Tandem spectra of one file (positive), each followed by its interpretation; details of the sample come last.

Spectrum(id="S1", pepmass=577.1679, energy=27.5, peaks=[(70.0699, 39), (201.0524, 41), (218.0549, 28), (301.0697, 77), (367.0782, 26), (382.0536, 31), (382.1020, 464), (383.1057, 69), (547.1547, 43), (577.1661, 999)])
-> Candidate ion formulas, none certain: C29H30NaO11+, score 0.61. If right, neutral C29H30O11, [M+Na]+. If C29H30NaO11+: fragments: 367.0782 C18H16NaO7+, 201.0524 C10H10NaO3+. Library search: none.

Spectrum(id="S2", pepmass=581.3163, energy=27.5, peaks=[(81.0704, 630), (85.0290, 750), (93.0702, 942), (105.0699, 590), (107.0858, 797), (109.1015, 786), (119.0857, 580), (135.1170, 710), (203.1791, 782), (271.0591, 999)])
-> Small ions: 109.1015 C8H13+, 107.0858 C8H11+, 93.0702 C7H9+. Formula: undetermined. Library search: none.

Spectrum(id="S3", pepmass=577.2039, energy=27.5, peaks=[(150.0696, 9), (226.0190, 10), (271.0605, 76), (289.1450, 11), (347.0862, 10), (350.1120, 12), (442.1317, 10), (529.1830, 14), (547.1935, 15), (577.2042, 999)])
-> Neutral losses: CH2O to 547.1935. Fragment formulas: 547.1935 C29H32NaO9+, 529.1830 C29H30NaO8+, 271.0605 C15H11O5+. Ion formula probably C30H34NaO10+. (p = 0.67).

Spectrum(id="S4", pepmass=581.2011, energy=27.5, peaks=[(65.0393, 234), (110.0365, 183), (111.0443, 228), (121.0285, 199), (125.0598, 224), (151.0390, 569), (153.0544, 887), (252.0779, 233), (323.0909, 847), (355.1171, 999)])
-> Fragments: 355.1171 C20H19O6+, 323.0909 C19H15O5+, 153.0544 C8H9O3+. Ion formula probably C31H33O11+. (p = 0.79).

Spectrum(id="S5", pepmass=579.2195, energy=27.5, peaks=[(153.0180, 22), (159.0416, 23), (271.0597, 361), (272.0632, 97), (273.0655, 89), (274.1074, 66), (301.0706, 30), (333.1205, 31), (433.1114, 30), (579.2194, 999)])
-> Candidate ion formulas, none certain: C27H35N2O12+, score 0.09. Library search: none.

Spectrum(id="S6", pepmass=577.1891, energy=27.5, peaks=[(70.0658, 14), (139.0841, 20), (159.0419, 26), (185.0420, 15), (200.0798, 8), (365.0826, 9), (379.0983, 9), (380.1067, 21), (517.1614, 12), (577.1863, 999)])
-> Small ions: 70.0658 C4H8N+. Often a marker: 70.0658 (proline immonium); isomers are possible. Formula: undetermined. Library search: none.

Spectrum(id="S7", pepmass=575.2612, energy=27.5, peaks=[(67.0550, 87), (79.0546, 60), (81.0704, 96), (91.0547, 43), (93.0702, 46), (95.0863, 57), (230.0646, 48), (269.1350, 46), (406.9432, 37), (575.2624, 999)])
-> Assigned ions: 81.0704 C6H9+, 67.0550 C5H7+. Ion formula probably C32H40NaO8+. (p = 0.51).

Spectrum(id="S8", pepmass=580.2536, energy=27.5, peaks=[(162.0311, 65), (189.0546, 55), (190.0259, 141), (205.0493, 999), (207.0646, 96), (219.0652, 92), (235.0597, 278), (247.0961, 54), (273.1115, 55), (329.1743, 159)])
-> Candidate ion formulas, none certain: C32H38NO9+, score 0.49. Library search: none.

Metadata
Source given for the study: Clematis chinensis
Acquired on: Q Exactive
Data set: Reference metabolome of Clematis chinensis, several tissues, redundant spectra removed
